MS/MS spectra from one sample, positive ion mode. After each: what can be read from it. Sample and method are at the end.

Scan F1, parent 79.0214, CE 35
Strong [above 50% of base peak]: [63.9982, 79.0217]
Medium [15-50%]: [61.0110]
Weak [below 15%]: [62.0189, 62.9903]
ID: Neutral losses: H2O to 61.0110. Assigned ions: 62.9903 CH3OS+, 61.0110 C2H5S+. C2H6OS, seen as [M+H]+; assigned to Dimethyl sulfoxide, C[S+](C)[O-]. Observed at 84 s.
Candidates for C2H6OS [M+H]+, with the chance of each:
- Dimethyl sulfoxide, C[S+](C)[O-]: 0.90
- something else: 0.10

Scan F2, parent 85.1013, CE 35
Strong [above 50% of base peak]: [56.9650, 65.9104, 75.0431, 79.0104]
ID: Ion formula probably C6H13+. Some main peaks are unassigned, so the spectrum may be mixed. The spectrum may be mixed. Observed at 85 s.

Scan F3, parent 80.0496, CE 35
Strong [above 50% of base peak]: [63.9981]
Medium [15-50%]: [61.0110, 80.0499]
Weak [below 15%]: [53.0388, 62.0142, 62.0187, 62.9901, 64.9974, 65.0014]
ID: Composition C5H6N+; not identified further. This scan alone may not settle the call. Some main peaks are unassigned, so the spectrum may be mixed. Observed at 86 s.

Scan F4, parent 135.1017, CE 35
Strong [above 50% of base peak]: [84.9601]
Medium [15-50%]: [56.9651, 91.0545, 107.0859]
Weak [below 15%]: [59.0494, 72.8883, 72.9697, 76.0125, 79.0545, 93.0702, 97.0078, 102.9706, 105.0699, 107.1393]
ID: Ion formula probably C6H15O3+. Some main peaks are unassigned, so the spectrum may be mixed. The spectrum may be mixed. Observed at 86 s.

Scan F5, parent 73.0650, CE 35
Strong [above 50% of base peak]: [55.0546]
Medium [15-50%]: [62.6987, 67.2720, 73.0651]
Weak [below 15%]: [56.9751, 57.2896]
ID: Neutral losses: H2O to 55.0546. Composition C4H9O+; not identified further. Observed at 88 s.
Candidates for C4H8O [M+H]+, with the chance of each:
- 2-methylpropanal, CC(C)C=O: 0.14
- Butanone, CCC(C)=O: 0.06
- something else: 0.80

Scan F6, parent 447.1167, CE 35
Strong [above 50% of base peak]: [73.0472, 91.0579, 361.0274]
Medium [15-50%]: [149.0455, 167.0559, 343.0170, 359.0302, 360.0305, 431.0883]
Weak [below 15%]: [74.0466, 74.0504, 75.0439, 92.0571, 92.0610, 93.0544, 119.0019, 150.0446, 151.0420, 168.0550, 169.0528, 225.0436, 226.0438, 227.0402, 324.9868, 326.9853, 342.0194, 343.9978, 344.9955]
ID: By mass alone: 149.0455 C5H9O5+, 75.0439 C3H7O2+. Formula: undetermined. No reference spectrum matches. Observed at 88 s.

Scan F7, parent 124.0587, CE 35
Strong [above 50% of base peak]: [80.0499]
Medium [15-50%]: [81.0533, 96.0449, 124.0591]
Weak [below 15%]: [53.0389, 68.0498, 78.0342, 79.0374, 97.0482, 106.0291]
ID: Likely Nicotinamide, NC(=O)c1cccnc1 (C6H6N2O, [M+H]+). Class: Pyridines and derivatives. The selected precursor is its M+1 isotope peak. The spectrum may be mixed. Observed at 88 s.

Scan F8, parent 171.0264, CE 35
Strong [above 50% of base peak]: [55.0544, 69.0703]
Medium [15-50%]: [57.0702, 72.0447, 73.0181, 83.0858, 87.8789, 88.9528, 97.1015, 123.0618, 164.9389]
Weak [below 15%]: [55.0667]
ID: Formula: undetermined. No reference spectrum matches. Observed at 89 s.

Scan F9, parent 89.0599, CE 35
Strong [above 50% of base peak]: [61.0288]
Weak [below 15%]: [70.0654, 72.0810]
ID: Neutral losses: C2H4 to 61.0288. Tentatively Ethyl acetate, CCOC(C)=O or a related isomer (C4H8O2, [M+H]+). Observed at 89 s.
Candidates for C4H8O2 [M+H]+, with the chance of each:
- Ethyl acetate, CCOC(C)=O: 0.48
- something else: 0.52

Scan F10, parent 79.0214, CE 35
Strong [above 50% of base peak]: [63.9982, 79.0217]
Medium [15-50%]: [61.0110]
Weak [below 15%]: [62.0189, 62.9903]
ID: Neutral losses: H2O to 61.0110. Fragment formulas: 62.9903 CH3OS+, 61.0110 C2H5S+. C2H6OS, seen as [M+H]+; assigned to Dimethyl sulfoxide, C[S+](C)[O-]. Observed at 90 s.
Candidates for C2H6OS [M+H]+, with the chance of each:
- Dimethyl sulfoxide, C[S+](C)[O-]: 0.90
- something else: 0.10

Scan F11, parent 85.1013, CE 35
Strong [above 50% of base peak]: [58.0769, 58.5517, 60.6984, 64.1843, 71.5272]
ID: Ion formula probably C6H13+. This scan alone may not settle the call. Some main peaks are unassigned, so the spectrum may be mixed. The spectrum may be mixed. Observed at 91 s.

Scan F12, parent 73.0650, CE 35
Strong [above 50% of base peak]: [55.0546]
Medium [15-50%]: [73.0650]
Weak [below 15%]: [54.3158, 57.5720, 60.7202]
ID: Neutral losses: H2O to 55.0546. Likely formula C4H8O ([M+H]+, ion C4H9O+). Class: Organooxygen compounds. This scan alone may not settle the call. Observed at 93 s.
Candidates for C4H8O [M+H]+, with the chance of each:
- 2-methylpropanal, CC(C)C=O: 0.23
- 3-Buten-1-ol, C=CCCO: 0.06
- Cyclobutanol, OC1CCC1: 0.06
- Butanone, CCC(C)=O: 0.05
- something else: 0.60

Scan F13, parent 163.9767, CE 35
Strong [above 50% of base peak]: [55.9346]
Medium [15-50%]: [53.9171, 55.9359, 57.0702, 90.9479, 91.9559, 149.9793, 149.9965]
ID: Reads as inorganic or metal-containing ion. Observed at 93 s.

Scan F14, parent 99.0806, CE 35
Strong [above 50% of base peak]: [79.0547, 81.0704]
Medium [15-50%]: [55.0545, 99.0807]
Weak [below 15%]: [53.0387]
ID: Neutral losses: H2O to 81.0704. Main product ions: 81.0704 C6H9+, 55.0545 C4H7+, 53.0387 C4H5+. Likely formula C6H10O ([M+H]+, ion C6H11O+). Observed at 94 s.
Candidates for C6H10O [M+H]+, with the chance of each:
- Cyclohexanone, O=C1CCCCC1: 0.21
- 3-methylcyclopentanone, CC1CCC(=O)C1: 0.08
- 4-hexen-3-one, CC=CC(=O)CC: 0.07
- something else: 0.64

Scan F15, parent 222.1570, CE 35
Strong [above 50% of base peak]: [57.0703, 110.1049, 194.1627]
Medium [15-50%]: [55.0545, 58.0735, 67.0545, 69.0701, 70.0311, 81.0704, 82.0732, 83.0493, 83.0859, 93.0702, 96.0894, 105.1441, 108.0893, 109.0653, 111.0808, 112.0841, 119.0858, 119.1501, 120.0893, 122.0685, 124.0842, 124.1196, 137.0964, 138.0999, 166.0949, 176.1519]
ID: Neutral losses: CO to 194.1627, CH2O2 to 176.1519, C4H8 to 166.0949. Composition C14H21O2+; not identified further. The selected precursor is its M+1 isotope peak. Observed at 94 s.

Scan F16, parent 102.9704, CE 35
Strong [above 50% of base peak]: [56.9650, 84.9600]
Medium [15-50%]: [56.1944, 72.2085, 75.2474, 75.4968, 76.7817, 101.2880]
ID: Reads as inorganic or metal-containing ion. Observed at 94 s.

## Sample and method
Sample origin: Vibrio cholerae
Mass spectrometer: Thermo Fusion Orbitrap
Method: rp pos
Strain: N16961 background
Material: bacterial cells
Sample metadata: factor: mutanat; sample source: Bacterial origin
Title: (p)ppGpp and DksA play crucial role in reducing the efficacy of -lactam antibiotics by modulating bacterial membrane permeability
